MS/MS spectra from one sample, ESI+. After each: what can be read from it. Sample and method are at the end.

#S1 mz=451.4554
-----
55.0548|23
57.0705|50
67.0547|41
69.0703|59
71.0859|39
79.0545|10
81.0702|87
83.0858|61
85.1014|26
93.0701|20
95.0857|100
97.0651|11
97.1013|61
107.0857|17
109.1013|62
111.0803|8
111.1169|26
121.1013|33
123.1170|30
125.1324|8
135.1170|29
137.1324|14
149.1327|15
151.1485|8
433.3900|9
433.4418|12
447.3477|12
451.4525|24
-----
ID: Small ions: 151.1485 C11H19+, 149.1327 C11H17+, 137.1324 C10H17+, 135.1170 C10H15+, 125.1324 C9H17+, 123.1170 C9H15+, 111.1169 C8H15+, 109.1013 C8H13+, 107.0857 C8H11+, 97.1013 C7H13+, 97.0651 C6H9O+, 95.0857 C7H11+, 93.0701 C7H9+, 85.1014 C6H13+, 83.0858 C6H11+, 81.0702 C6H9+, 79.0545 C6H7+, 71.0859 C5H11+, 69.0703 C5H9+, 67.0547 C5H7+, 57.0705 C4H9+, 55.0548 C4H7+. Retention 387 s.

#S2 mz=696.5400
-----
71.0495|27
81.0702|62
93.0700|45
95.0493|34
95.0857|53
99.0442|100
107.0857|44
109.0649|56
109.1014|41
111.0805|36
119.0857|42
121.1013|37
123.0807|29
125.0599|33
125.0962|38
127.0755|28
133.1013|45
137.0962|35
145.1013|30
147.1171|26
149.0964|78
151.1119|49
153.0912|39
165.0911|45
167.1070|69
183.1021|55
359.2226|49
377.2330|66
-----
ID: Ion formula probably C40H74NO8+. Another ion of the same compound would help confirm this. Confidence 0.64. Retention 391 s.
Peaks:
  71.0495: C4H7O+
  81.0702: C6H9+
  93.0700: C7H9+
  95.0493: C6H7O+
  95.0857: C7H11+
  99.0442: C5H7O2+
  107.0857: C8H11+
  109.0649: C7H9O+
  109.1014: C8H13+
  111.0805: C7H11O+
  119.0857: C9H11+
  125.0599: C7H9O2+
  127.0755: C7H11O2+
  137.0962: C9H13O+
  145.1013: C11H13+
  147.1171: C11H15+
  149.0964: C10H13O+
  151.1119: C10H15O+
  153.0912: C9H13O2+
  165.0911: C10H13O2+
  167.1070: C10H15O2+
  183.1021: C10H15O3+
  359.2226: C22H31O4+
  377.2330: C22H33O5+

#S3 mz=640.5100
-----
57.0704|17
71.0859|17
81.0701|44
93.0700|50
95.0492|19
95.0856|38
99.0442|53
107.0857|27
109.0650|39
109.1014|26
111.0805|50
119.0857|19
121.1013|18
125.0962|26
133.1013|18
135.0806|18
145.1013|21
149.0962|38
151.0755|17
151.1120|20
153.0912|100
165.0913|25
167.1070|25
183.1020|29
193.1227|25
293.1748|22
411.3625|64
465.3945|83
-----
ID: Small ions: 151.1120 C10H15O+, 149.0962 C10H13O+, 145.1013 C11H13+, 135.0806 C9H11O+, 119.0857 C9H11+, 111.0805 C7H11O+, 109.1014 C8H13+, 109.0650 C7H9O+, 107.0857 C8H11+, 99.0442 C5H7O2+, 95.0856 C7H11+, 95.0492 C6H7O+, 93.0700 C7H9+, 81.0701 C6H9+, 71.0859 C5H11+, 57.0704 C4H9+. Retention 391 s.

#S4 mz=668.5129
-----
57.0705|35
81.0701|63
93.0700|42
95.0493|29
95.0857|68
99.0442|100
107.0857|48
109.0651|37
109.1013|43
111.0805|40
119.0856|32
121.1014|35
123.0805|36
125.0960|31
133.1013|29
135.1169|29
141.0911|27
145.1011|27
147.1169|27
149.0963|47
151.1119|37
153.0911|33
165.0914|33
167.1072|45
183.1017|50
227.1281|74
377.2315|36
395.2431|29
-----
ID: Ion C38H70NO8+, likely [M+NH4]+ of C38H66O8; structure open. Confidence 0.75. Retention 391 s.
Peaks:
  57.0705: C4H9+
  81.0701: C6H9+
  93.0700: C7H9+
  95.0493: C6H7O+
  95.0857: C7H11+
  99.0442: C5H7O2+
  107.0857: C8H11+
  109.0651: C7H9O+
  109.1013: C8H13+
  111.0805: C7H11O+
  119.0856: C9H11+
  135.1169: C10H15+
  141.0911: C8H13O2+
  145.1011: C11H13+
  147.1169: C11H15+
  149.0963: C10H13O+
  151.1119: C10H15O+
  153.0911: C9H13O2+
  165.0914: C10H13O2+
  167.1072: C10H15O2+
  183.1017: C10H15O3+
  227.1281: C12H19O4+
  395.2431: C22H35O6+

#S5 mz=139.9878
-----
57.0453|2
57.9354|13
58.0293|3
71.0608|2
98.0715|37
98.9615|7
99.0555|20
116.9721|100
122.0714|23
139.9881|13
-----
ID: Unassigned. Retention 392 s.

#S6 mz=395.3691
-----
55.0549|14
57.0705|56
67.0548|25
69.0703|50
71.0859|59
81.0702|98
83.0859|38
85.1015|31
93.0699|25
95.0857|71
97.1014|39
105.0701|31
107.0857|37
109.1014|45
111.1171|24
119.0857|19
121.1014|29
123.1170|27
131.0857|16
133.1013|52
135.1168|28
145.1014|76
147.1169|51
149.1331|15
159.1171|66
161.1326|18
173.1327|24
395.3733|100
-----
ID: Formula candidates: C29H47+, score 0.54. Assuming C29H47+: peaks explained: 173.1327 C13H17+, 161.1326 C12H17+, 159.1171 C12H15+, 149.1331 C11H17+, 147.1169 C11H15+, 145.1014 C11H13+, 135.1168 C10H15+, 131.0857 C10H11+, 123.1170 C9H15+, 119.0857 C9H11+, 111.1171 C8H15+, 109.1014 C8H13+, 107.0857 C8H11+, 105.0701 C8H9+, 97.1014 C7H13+, 95.0857 C7H11+, 93.0699 C7H9+, 85.1015 C6H13+, 83.0859 C6H11+, 81.0702 C6H9+, 71.0859 C5H11+, 69.0703 C5H9+, 67.0548 C5H7+, 57.0705 C4H9+, 55.0549 C4H7+. Retention 394 s.

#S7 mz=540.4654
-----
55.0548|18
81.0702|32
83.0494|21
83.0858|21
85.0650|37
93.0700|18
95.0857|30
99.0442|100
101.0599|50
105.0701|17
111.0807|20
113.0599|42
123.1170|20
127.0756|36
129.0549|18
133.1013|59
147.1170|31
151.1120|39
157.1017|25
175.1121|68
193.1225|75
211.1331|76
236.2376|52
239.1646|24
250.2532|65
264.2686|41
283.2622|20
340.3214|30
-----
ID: Ion formula probably C32H62NO5+. Confidence 0.58. Retention 395 s.
Peaks:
  55.0548: C4H7+
  81.0702: C6H9+
  83.0494: C5H7O+
  83.0858: C6H11+
  85.0650: C5H9O+
  93.0700: C7H9+
  95.0857: C7H11+
  99.0442: C5H7O2+
  101.0599: C5H9O2+
  105.0701: C8H9+
  111.0807: C7H11O+
  113.0599: C6H9O2+
  123.1170: C9H15+
  127.0756: C7H11O2+
  129.0549: C6H9O3+
  147.1170: C11H15+
  151.1120: C10H15O+
  157.1017: C12H13+
  175.1121: C12H15O+
  193.1225: C12H17O2+
  211.1331: C12H19O3+
  236.2376: C16H30N+
  239.1646: C14H23O3+
  250.2532: C17H32N+
  264.2686: C18H34N+
  283.2622: C18H35O2+
  340.3214: C21H42NO2+

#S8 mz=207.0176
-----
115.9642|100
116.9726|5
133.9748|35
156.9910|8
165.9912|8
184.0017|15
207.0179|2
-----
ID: Reads as inorganic or metal-containing ion. Confidence 0.80. Retention 398 s.

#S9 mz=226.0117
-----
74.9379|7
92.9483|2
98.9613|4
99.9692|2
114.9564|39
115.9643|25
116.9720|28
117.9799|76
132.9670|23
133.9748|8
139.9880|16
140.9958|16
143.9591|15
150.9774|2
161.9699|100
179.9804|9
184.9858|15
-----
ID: Reads as inorganic or metal-containing ion. Confidence 0.80. Retention 400 s.

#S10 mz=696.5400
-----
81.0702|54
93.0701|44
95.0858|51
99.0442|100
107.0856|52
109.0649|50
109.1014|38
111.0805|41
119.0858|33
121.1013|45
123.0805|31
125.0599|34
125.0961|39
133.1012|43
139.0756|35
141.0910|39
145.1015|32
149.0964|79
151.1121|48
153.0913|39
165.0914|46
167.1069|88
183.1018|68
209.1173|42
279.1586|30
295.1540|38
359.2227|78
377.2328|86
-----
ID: Formula candidates: C40H74NO8+, score 0.85. The first would be C40H73NO8 as [M+H]+. Assuming C40H74NO8+: fragment formulas: 377.2328 C22H33O5+, 359.2227 C22H31O4+, 295.1540 C16H23O5+, 279.1586 C16H23O4+, 209.1173 C12H17O3+, 183.1018 C10H15O3+, 167.1069 C10H15O2+, 165.0914 C10H13O2+, 153.0913 C9H13O2+, 151.1121 C10H15O+, 149.0964 C10H13O+, 145.1015 C11H13+, 141.0910 C8H13O2+, 139.0756 C8H11O2+, 125.0599 C7H9O2+, 119.0858 C9H11+, 111.0805 C7H11O+, 109.1014 C8H13+, 109.0649 C7H9O+, 107.0856 C8H11+, 99.0442 C5H7O2+, 95.0858 C7H11+, 93.0701 C7H9+, 81.0702 C6H9+. Retention 401 s.

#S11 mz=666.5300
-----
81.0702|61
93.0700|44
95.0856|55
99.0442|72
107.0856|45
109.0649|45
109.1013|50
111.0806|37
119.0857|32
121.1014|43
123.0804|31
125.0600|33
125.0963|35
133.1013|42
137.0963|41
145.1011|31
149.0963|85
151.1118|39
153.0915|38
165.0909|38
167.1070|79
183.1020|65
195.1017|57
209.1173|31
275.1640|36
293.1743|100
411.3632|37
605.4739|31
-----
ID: Ion formula probably C39H72NO7+. A better scan would help confirm this. Confidence 0.65. Retention 402 s.
Peaks:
  81.0702: C6H9+
  93.0700: C7H9+
  95.0856: C7H11+
  99.0442: C5H7O2+
  107.0856: C8H11+
  109.0649: C7H9O+
  109.1013: C8H13+
  111.0806: C7H11O+
  119.0857: C9H11+
  125.0600: C7H9O2+
  137.0963: C9H13O+
  145.1011: C11H13+
  149.0963: C10H13O+
  151.1118: C10H15O+
  153.0915: C9H13O2+
  165.0909: C10H13O2+
  167.1070: C10H15O2+
  183.1020: C10H15O3+
  195.1017: C11H15O3+
  209.1173: C12H17O3+
  275.1640: C17H23O3+
  293.1743: C17H25O4+

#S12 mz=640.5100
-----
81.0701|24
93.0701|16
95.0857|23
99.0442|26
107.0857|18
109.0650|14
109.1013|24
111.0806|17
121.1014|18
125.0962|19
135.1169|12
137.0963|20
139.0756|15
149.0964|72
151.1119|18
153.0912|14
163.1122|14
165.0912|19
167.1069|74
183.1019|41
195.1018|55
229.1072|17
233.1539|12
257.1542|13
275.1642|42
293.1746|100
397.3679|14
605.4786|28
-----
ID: Ion formula probably C37H70NO7+. Confidence 0.71. Retention 402 s.
Peaks:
  81.0701: C6H9+
  93.0701: C7H9+
  95.0857: C7H11+
  99.0442: C5H7O2+
  107.0857: C8H11+
  109.0650: C7H9O+
  109.1013: C8H13+
  111.0806: C7H11O+
  135.1169: C10H15+
  137.0963: C9H13O+
  139.0756: C8H11O2+
  149.0964: C10H13O+
  151.1119: C10H15O+
  153.0912: C9H13O2+
  163.1122: C11H15O+
  165.0912: C10H13O2+
  167.1069: C10H15O2+
  183.1019: C10H15O3+
  195.1018: C11H15O3+
  229.1072: C11H17O5+
  233.1539: C15H21O2+
  257.1542: C17H21O2+
  275.1642: C17H23O3+
  293.1746: C17H25O4+
  397.3679: C25H49O3+
  605.4786: C37H65O6+

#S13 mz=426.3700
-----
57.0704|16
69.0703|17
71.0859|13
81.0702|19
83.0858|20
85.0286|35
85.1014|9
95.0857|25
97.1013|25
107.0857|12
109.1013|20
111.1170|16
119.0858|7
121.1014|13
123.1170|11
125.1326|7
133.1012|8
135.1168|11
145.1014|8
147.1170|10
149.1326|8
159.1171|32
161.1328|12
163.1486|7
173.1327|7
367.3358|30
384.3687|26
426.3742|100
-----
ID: Ion formula probably C29H48NO+. Confidence 0.76. Retention 403 s.
Peaks:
  57.0704: C4H9+
  69.0703: C5H9+
  71.0859: C5H11+
  81.0702: C6H9+
  83.0858: C6H11+
  85.1014: C6H13+
  95.0857: C7H11+
  97.1013: C7H13+
  107.0857: C8H11+
  109.1013: C8H13+
  111.1170: C8H15+
  119.0858: C9H11+
  123.1170: C9H15+
  125.1326: C9H17+
  135.1168: C10H15+
  145.1014: C11H13+
  147.1170: C11H15+
  149.1326: C11H17+
  159.1171: C12H15+
  161.1328: C12H17+
  163.1486: C12H19+
  173.1327: C13H17+
  367.3358: C27H43+
  426.3742: C29H48NO+ precursor
Ranked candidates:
  CC(=O)NC1CCC2(C)C(=CC=C3C2CCC2(C)C3CCC2C(C)CCCC(C)C)C1 as [M+H]+, p=7%
  CC(=O)NC1CC2C3CCC(C(C)CCCC(C)C)C3(C)CCC2C2(C)CCC(O)CC12O as [M+H-2H2O]+, p=4%
  something else, p=89%

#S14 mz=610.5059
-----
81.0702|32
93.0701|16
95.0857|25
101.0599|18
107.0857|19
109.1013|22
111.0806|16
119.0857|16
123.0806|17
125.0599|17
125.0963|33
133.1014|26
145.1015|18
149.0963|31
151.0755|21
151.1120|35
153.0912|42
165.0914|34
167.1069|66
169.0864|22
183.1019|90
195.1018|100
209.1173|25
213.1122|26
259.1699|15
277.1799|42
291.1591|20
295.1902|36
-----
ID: Formula candidates: C36H68NO6+, score 0.52. The first would be C36H64O6 as [M+NH4]+. Assuming C36H68NO6+: assigned ions: 295.1902 C17H27O4+, 291.1591 C17H23O4+, 277.1799 C17H25O3+, 259.1699 C17H23O2+, 213.1122 C11H17O4+, 209.1173 C12H17O3+, 195.1018 C11H15O3+, 183.1019 C10H15O3+, 169.0864 C9H13O3+, 167.1069 C10H15O2+, 165.0914 C10H13O2+, 153.0912 C9H13O2+, 151.1120 C10H15O+, 151.0755 C9H11O2+, 149.0963 C10H13O+, 145.1015 C11H13+, 125.0599 C7H9O2+, 119.0857 C9H11+, 111.0806 C7H11O+, 109.1013 C8H13+, 107.0857 C8H11+, 101.0599 C5H9O2+, 95.0857 C7H11+, 93.0701 C7H9+, 81.0702 C6H9+. Retention 403 s.

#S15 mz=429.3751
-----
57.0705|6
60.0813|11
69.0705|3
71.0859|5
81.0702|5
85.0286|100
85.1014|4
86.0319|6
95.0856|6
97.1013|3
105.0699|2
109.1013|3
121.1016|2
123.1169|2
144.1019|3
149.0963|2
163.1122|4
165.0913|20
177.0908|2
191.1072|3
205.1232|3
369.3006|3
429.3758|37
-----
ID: Ion formula probably C29H49O2+. A better scan would help confirm this. Confidence 0.73. Retention 408 s.
Peaks:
  57.0705: C4H9+
  71.0859: C5H11+
  81.0702: C6H9+
  85.0286: C4H5O2+
  85.1014: C6H13+
  95.0856: C7H11+
  165.0913: C10H13O2+
  429.3758: C29H49O2+ precursor
Ranked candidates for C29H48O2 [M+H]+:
  Cc1c(C)c2c(c(C)c1O)CCC(C)(C=CCC(C)CCCC(C)CCCC(C)C)O2, p=18%
  CC(=CCC1=C(C)C(=O)C(C)=C(C)C1=O)CCCC(C)CCCC(C)CCCC(C)C, p=4%
  something else, p=78%

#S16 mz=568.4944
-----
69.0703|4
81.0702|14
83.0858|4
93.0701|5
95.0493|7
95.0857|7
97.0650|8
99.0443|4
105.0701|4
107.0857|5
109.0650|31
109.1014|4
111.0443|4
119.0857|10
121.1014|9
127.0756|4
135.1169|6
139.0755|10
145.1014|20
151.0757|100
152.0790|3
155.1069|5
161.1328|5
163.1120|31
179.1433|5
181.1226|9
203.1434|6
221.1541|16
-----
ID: Formula candidates: C34H66NO5+, score 0.89. The first would be C34H62O5 as [M+NH4]+. Assuming C34H66NO5+: fragment formulas: 221.1541 C14H21O2+, 203.1434 C14H19O+, 181.1226 C11H17O2+, 179.1433 C12H19O+, 163.1120 C11H15O+, 161.1328 C12H17+, 155.1069 C9H15O2+, 151.0757 C9H11O2+, 145.1014 C11H13+, 139.0755 C8H11O2+, 135.1169 C10H15+, 127.0756 C7H11O2+, 119.0857 C9H11+, 111.0443 C6H7O2+, 109.0650 C7H9O+, 107.0857 C8H11+, 97.0650 C6H9O+, 95.0857 C7H11+, 95.0493 C6H7O+, 93.0701 C7H9+, 81.0702 C6H9+, 69.0703 C5H9+. Retention 409 s.

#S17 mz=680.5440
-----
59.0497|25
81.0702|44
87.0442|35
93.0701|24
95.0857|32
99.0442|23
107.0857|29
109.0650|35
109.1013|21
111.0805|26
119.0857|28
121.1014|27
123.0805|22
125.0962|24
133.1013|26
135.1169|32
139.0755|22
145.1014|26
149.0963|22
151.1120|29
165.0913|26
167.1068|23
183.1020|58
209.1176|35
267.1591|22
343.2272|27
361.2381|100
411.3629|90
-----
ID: Small ions: 151.1120 C10H15O+, 149.0963 C10H13O+, 145.1014 C11H13+, 135.1169 C10H15+, 119.0857 C9H11+, 111.0805 C7H11O+, 109.1013 C8H13+, 109.0650 C7H9O+, 107.0857 C8H11+, 99.0442 C5H7O2+, 95.0857 C7H11+, 93.0701 C7H9+, 87.0442 C4H7O2+, 81.0702 C6H9+, 59.0497 C3H7O+. Retention 409 s.

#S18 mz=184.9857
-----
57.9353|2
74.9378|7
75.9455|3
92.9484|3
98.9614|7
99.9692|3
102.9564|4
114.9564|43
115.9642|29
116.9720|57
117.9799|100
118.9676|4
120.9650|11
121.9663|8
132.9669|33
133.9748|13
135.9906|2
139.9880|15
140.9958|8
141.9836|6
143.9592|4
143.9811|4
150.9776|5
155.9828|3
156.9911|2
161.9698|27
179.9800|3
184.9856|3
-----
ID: Reads as inorganic or metal-containing ion. Confidence 0.80. Retention 410 s.

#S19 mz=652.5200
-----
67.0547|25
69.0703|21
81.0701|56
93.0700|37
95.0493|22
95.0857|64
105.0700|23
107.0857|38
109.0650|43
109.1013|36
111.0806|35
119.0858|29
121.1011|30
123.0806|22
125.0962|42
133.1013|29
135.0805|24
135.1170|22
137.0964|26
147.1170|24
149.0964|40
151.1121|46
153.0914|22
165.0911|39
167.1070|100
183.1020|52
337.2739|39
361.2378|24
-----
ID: Small ions: 151.1121 C10H15O+, 149.0964 C10H13O+, 147.1170 C11H15+, 137.0964 C9H13O+, 135.1170 C10H15+, 135.0805 C9H11O+, 119.0858 C9H11+, 111.0806 C7H11O+, 109.1013 C8H13+, 109.0650 C7H9O+, 107.0857 C8H11+, 105.0700 C8H9+, 95.0857 C7H11+, 95.0493 C6H7O+, 93.0700 C7H9+, 81.0701 C6H9+, 69.0703 C5H9+, 67.0547 C5H7+. Retention 410 s.

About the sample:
Sample origin: Homo sapiens
Instrument: Q Exactive
Sample: material: vagina; clinical group: healthy; extract: ethanol-water (9:1); method: C18 positive ESI, Q Exactive
Project: Amerindians UrbanizationGradient
